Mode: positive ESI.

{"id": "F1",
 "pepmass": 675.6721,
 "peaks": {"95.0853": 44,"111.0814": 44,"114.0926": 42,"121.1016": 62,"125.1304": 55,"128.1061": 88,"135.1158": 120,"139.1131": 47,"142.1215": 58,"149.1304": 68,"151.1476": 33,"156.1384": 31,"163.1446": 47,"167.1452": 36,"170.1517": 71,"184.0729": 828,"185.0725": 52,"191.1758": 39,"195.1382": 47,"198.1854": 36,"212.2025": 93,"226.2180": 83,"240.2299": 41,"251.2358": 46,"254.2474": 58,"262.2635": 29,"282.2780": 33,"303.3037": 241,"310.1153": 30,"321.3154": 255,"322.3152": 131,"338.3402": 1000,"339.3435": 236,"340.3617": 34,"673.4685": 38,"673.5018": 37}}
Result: Possibly a dimer of the ion at 338.3402. Low-mass fragments fit 135.1158 C10H15+, 121.1016 C9H13+. Formula: undetermined. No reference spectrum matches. Observed at 837 s.

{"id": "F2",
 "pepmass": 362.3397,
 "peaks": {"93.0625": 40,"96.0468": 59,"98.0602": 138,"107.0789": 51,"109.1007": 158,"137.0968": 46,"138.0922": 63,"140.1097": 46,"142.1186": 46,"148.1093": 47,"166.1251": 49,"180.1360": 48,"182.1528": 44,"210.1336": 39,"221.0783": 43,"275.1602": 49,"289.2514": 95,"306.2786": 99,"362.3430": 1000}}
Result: Composition C24H44NO+; not identified further. Observed at 808 s.

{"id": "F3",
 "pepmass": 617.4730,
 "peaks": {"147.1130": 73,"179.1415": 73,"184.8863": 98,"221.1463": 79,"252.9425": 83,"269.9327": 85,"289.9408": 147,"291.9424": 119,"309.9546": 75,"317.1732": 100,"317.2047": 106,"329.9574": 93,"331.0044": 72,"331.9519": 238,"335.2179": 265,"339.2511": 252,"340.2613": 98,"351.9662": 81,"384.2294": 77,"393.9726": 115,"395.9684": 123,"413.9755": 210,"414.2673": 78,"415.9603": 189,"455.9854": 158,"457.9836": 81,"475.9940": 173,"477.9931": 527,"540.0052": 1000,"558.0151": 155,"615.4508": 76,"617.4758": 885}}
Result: Best ion formula, uncertain: C36H66NaO6+. This scan alone may not settle the call. Much of the strong signal is not assigned to this ion. Observed at 824 s.

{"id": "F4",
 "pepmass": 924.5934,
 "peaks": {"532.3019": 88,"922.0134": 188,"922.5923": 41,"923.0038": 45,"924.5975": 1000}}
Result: Best ion formula, uncertain: C50H87NO12P+. This scan alone may not settle the call. Observed at 826 s.

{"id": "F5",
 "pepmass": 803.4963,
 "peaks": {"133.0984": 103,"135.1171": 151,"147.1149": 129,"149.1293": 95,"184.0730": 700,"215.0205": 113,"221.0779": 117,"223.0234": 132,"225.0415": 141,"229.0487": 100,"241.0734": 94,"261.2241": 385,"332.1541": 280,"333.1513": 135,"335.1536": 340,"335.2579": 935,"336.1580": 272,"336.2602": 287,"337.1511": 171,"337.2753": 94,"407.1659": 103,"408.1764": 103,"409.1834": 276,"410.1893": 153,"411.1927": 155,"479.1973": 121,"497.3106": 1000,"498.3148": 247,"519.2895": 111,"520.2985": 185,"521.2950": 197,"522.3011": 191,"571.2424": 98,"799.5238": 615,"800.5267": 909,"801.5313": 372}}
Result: Low-mass fragments fit 135.1171 C10H15+. Formula: undetermined. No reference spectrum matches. Observed at 858 s.

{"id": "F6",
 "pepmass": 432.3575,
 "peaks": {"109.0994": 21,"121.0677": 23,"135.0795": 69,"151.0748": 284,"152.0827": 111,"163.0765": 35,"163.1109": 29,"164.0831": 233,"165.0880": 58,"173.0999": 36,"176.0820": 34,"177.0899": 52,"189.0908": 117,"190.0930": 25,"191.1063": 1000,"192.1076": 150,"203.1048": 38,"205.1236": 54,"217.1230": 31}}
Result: Candidate ion formulas, none certain: C24H51NO3P+ (score 0.13, explains 65%). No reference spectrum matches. Observed at 825 s.

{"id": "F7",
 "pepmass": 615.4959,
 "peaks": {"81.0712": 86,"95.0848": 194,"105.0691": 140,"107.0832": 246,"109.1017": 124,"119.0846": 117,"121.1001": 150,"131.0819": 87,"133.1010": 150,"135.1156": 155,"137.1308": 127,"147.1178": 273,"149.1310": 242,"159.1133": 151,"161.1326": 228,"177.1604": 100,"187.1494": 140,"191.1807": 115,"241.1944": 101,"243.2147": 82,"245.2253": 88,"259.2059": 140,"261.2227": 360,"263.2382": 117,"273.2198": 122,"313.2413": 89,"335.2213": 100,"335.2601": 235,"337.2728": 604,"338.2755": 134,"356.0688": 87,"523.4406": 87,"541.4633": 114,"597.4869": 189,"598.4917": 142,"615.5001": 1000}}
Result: Best ion formula, uncertain: C39H67O5+. Observed at 812 s.

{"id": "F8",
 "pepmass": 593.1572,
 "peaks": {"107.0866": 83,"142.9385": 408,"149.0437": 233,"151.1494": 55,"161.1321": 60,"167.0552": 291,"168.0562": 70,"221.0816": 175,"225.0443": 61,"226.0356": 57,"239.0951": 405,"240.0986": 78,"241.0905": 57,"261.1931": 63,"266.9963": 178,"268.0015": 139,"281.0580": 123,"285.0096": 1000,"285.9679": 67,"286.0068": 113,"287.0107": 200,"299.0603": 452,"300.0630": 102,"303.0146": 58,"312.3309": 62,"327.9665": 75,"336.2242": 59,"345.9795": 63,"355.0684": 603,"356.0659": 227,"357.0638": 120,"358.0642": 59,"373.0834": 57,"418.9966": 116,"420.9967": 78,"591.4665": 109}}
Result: Likely siloxane background ion. (p = 0.95). Observed at 815 s.

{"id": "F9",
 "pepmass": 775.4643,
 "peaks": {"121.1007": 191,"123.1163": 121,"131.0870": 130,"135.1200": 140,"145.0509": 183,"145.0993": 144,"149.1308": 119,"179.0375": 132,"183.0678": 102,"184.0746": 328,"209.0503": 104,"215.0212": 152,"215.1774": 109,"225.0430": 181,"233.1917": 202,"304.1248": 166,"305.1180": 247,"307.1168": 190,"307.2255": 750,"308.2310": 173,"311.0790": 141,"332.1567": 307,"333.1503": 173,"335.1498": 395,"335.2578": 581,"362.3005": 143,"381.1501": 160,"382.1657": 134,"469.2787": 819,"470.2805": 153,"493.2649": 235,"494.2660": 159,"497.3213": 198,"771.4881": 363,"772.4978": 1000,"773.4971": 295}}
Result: Low-mass fragments fit 123.1163 C9H15+, 121.1007 C9H13+. Formula: undetermined. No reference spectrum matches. Observed at 808 s.

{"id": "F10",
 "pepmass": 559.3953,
 "peaks": {"97.0648": [40, "C6H9O+"],"100.0779": 45,"139.0742": [37, "C8H11O2+"],"141.0912": [33, "C8H13O2+"],"145.1019": 57,"165.0932": 45,"247.1294": [324, "C13H20NaO3+"],"248.1321": 54,"257.1463": 34,"303.1561": [334, "C16H24NaO4+"],"304.1595": 72,"313.2749": 157,"557.4146": 43,"559.3946": [1000, "precursor"]}}
Result: Best ion formula, uncertain: C32H56NaO6+. Observed at 858 s.

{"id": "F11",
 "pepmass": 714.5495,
 "peaks": {"233.2271": 46,"245.2274": 35,"250.2541": 104,"262.2529": [1000, "C18H32N+"],"263.2565": 187,"264.2642": 20,"272.2598": 39,"280.2643": 110,"281.2651": 26,"504.4786": 36,"516.4777": [132, "C34H62NO2+ loss of C6H14O7"],"517.4828": 49,"518.4914": 34,"534.4885": [82, "C34H64NO3+ loss of C6H12O6"],"535.4928": 36,"696.5421": 24}}
Result: C40H76NO9+; most likely C40H75NO9 as [M+H]+. No structure assigned. (p = 0.99). Observed at 804 s.

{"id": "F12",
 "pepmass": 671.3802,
 "peaks": {"123.0426": 20,"145.0668": 29,"184.0701": 57,"235.1342": 22,"267.1156": 32,"282.2847": 20,"286.0247": [192, "C15H9ClNO3+"],"287.0314": [54, "C12H12ClO6+"],"288.0246": [56, "C11H11ClNO6+"],"308.2945": [1000, "C20H38NO+"],"309.2956": 241,"318.0517": [126, "C16H13ClNO4+"],"319.0540": 30,"320.0446": [77, "C19H11ClNO2+"],"335.1953": 21,"346.0869": 61,"347.0857": 30,"355.2626": 24,"364.0916": [169, "C18H19ClNO5+"],"390.1100": 21,"668.5162": 32,"669.4641": 43,"671.3772": [133, "precursor"]}}
Result: Best ion formula, uncertain: C38H56ClN2O6+. (p = 0.57). Observed at 843 s.
Ranked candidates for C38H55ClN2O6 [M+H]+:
CCCCCCCCC=CCCCCCCCC(=O)NCCOCc1nc(C)c(C(=O)OC)c(-c2ccccc2Cl)c1C(=O)OCC (in silico) 0.21
not listed 0.79

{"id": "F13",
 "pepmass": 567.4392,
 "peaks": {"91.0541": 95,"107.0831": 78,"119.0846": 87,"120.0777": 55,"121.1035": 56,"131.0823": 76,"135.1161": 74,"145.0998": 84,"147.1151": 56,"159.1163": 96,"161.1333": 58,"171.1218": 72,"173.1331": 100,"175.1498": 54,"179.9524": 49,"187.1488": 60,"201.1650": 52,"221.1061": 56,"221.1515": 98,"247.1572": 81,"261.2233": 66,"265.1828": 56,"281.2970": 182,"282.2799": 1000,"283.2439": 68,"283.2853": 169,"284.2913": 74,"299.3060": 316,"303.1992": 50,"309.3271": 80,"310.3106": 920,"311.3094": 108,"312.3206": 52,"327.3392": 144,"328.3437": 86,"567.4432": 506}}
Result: Low-mass fragments fit 159.1163 C12H15+, 135.1161 C10H15+, 119.0846 C9H11+, 91.0541 C7H7+. Formula: undetermined. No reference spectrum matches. Observed at 808 s.

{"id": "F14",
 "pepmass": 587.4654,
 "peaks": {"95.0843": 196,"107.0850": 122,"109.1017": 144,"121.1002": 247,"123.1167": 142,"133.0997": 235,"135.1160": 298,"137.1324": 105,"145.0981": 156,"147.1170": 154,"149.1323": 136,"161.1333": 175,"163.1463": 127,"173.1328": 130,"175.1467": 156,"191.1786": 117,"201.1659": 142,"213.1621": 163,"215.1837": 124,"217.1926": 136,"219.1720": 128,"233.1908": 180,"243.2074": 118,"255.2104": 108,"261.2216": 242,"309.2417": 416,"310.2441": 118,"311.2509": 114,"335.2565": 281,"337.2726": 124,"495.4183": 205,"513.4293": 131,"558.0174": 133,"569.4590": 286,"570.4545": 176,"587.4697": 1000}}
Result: Low-mass fragments fit 173.1328 C13H17+, 149.1323 C11H17+, 147.1170 C11H15+, 137.1324 C10H17+, 135.1160 C10H15+, 123.1167 C9H15+, 121.1002 C9H13+, 109.1017 C8H13+, 107.0850 C8H11+. Formula: undetermined. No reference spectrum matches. Observed at 844 s.

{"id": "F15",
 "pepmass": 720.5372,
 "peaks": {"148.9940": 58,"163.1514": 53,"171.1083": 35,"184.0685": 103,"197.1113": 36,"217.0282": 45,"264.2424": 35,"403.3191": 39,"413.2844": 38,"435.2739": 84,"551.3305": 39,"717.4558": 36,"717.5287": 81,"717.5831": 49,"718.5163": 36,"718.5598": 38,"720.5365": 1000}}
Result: Composition C40H75NNaO8+; not identified further. Another ion of the same compound would help confirm this. Observed at 838 s.

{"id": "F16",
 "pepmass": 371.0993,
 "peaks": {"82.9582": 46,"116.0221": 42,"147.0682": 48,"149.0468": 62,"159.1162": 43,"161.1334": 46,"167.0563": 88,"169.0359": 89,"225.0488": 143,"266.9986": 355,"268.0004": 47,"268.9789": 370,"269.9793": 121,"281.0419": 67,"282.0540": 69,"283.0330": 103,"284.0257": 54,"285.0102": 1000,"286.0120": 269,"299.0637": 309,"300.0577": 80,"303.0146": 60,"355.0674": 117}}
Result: Likely siloxane background ion. (p = 0.95). Observed at 814 s.

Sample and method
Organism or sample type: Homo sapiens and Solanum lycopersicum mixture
MS platform: maXis
Study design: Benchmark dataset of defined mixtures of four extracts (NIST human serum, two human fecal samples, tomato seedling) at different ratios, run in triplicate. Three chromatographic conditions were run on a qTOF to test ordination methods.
Serum percent: 20
Material: mixture of human serum (NIST SRM 1950), human fecal extracts and tomato seedling extract
Extract: 70/30 methanol/water, SPE Oasis HLB
Project: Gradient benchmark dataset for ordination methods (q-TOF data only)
